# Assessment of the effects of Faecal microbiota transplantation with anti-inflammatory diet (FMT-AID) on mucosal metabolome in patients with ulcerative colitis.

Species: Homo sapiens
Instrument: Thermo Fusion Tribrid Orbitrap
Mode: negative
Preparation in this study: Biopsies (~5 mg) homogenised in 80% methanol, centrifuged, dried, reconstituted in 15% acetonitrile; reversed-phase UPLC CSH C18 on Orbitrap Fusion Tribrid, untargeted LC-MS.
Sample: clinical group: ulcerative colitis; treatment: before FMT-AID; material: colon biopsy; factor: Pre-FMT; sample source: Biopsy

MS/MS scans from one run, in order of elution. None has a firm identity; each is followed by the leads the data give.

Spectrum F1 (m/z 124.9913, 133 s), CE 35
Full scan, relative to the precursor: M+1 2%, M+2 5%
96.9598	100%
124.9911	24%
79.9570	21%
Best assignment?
[M-H]- of C2H6O4S, probably Ethyl sulfate, CCOS(=O)(=O)O. Class: Organic sulfuric acids and derivatives.
Candidates for C2H6O4S [M-H]-, with the chance of each: Ethyl sulfate, CCOS(=O)(=O)O 0.87; not listed 0.13
Peak formulas, by exact mass: 124.9911: C2H5O4S- precursor; 96.9598: HO4S- hydrogen sulfate

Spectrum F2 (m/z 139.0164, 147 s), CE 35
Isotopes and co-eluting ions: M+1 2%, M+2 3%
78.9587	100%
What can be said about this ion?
C3H8O4P-; most likely C3H9O4P as [M-H]-. No structure assigned.
Candidates for C3H9O4P [M-H]-, with the chance of each: Isopropyl dihydrogen phosphate, CC(C)OP(=O)(O)O 0.37; ethyl methyl hydrogen phosphate, CCOP(=O)(O)OC 0.04; not listed 0.59
Peak formulas, by exact mass: 78.9587: O3P- (C3H8O lost)

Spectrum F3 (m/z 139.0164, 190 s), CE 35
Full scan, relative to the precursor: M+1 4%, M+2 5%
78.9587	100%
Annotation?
C3H8O4P-; most likely C3H9O4P as [M-H]-. No structure assigned. A better scan would help confirm this.
Candidates for C3H9O4P [M-H]-, with the chance of each: Isopropyl dihydrogen phosphate, CC(C)OP(=O)(O)O 0.33; propyl dihydrogen phosphate, CCCOP(=O)(O)O 0.06; ethyl methyl hydrogen phosphate, CCOP(=O)(O)OC 0.05; not listed 0.56
Peak formulas, by exact mass: 78.9587: O3P- (C3H8O lost)

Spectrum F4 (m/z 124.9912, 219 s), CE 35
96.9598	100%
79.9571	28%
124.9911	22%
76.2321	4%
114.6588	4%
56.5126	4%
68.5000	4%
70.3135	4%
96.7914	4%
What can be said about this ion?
Tentatively Ethyl sulfate, CCOS(=O)(=O)O or a related isomer (C2H6O4S, [M-H]-).
Candidates for C2H6O4S [M-H]-, with the chance of each: Ethyl sulfate, CCOS(=O)(=O)O 0.40; not listed 0.60
Peak formulas, by exact mass: 124.9911: C2H5O4S- precursor; 96.9598: HO4S- (C2H4 lost)

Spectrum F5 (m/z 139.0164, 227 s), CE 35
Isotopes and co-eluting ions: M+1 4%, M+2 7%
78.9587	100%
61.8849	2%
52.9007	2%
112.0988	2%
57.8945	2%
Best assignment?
Best ion formula, uncertain: C3H8O4P-.
Candidates for C3H9O4P [M-H]-, with the chance of each: Isopropyl dihydrogen phosphate, CC(C)OP(=O)(O)O 0.37; not listed 0.63
Peak formulas, by exact mass: 78.9587: O3P- (C3H8O lost)

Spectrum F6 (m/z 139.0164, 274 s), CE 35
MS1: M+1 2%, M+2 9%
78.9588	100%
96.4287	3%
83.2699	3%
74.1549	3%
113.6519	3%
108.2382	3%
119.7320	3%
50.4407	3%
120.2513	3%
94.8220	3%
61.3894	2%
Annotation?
C3H8O4P-; most likely C3H9O4P as [M-H]-. No structure assigned. A better scan would help confirm this.
Candidates for C3H9O4P [M-H]-, with the chance of each: Isopropyl dihydrogen phosphate, CC(C)OP(=O)(O)O 0.32; not listed 0.68
Peak formulas, by exact mass: 78.9588: O3P- (C3H8O lost)

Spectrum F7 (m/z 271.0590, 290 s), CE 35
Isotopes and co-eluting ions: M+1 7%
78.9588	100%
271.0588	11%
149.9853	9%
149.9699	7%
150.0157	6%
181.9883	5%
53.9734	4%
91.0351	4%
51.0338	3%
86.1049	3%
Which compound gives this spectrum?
Ranked ion formulas (unconfirmed): C8H16O8P- 0.55.

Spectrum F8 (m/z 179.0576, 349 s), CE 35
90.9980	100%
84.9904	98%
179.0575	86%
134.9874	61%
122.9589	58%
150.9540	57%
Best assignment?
Best ion formula, uncertain: C7H7N4O2-. Much of the strong signal is not assigned to this ion. The spectrum may be mixed.

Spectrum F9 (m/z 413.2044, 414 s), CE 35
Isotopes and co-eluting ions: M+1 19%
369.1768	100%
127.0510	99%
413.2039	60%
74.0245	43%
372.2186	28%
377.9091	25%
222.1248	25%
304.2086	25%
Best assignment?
C18H29N4O7-; most likely C18H30N4O7 as [M-H]-. No structure assigned. A better scan would help confirm this.
Peak formulas, by exact mass: 413.2039: C18H29N4O7- precursor; 369.1768: C16H25N4O6- (C2H4O lost); 222.1248: C11H16N3O2- (C7H13NO5 lost); 127.0510: C5H7N2O2-; 74.0245: C2H4NO2-

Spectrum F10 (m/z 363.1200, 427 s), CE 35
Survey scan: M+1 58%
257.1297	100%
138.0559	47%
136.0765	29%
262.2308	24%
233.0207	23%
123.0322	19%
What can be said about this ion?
Not annotated.

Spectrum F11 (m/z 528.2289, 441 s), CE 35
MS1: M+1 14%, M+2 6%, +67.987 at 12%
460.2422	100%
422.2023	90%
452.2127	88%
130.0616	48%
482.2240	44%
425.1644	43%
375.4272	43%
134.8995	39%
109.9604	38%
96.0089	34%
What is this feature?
Best ion formula, uncertain: C20H35N5NaO10-. Another ion of the same compound would help confirm this.
Peak formulas, by exact mass: 452.2127: C18H31N5NaO7- (C2H4O3 lost); 425.1644: C16H26N4NaO8- (C4H9NO2 lost); 130.0616: C4H8N3O2-; 96.0089: C4H2NO2-

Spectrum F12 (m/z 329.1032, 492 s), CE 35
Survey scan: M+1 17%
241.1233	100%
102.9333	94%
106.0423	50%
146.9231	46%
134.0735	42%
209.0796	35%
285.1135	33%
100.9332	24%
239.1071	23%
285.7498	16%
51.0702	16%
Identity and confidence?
C18H17O6-; most likely C18H18O6 as [M-H]-. No structure assigned.
Peak formulas, by exact mass: 285.1135: C17H17O4- (CO2 lost); 241.1233: C16H17O2- (C2O4 lost); 239.1071: C16H15O2- (C2H2O4 lost); 134.0735: C9H10O-•; 106.0423: C7H6O-•

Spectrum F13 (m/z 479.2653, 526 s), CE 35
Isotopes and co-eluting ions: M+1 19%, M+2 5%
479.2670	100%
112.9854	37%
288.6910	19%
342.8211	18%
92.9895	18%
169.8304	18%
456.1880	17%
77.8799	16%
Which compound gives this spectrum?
Best ion formula, uncertain: C26H39O8-. A better scan would help confirm this. Much of the strong signal is not assigned to this ion.

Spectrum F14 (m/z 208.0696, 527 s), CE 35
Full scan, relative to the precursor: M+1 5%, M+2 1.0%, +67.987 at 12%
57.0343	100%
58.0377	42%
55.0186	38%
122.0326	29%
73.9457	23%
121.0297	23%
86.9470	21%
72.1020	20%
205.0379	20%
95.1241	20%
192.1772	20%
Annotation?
Ion formula C11H11O4-; adduct and structure open. The selected precursor is its M+1 isotope peak.

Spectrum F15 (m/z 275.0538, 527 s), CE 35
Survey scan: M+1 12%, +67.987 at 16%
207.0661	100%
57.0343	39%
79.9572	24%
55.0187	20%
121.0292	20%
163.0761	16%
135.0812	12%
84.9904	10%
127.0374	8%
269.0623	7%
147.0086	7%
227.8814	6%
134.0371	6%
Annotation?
Tentatively 2-propoxycarbonylbenzoic acid, CCCOC(=O)c1ccccc1C(=O)O (C11H12O4, [M-H+HCOONa]-). Class: Benzene and substituted derivatives. Another ion of the same compound would help confirm this.
Peak formulas, by exact mass: 207.0661: C11H11O4- (CHNaO2 lost); 163.0761: C10H11O2- (C2HNaO4 lost); 135.0812: C9H11O- (C3HNaO5 lost); 127.0374: C4H8NaO3- (C8H4O3 lost); 121.0292: C7H5O2- (C5H7NaO4 lost); 84.9904: CH2NaO3- (C11H10O3 lost); 57.0343: C3H5O-; 55.0187: C3H3O-

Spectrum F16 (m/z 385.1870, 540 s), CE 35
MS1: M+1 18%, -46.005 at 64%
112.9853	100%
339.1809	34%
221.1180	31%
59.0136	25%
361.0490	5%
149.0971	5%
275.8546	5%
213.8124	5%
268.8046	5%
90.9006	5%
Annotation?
Neutral losses: CH2O2 to 339.1809.

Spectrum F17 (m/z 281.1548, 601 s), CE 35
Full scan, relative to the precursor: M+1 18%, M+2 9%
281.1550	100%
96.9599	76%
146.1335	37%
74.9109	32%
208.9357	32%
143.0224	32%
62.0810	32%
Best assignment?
Best ion formula, uncertain: C19H21O2-. A better scan would help confirm this. Much of the strong signal is not assigned to this ion.
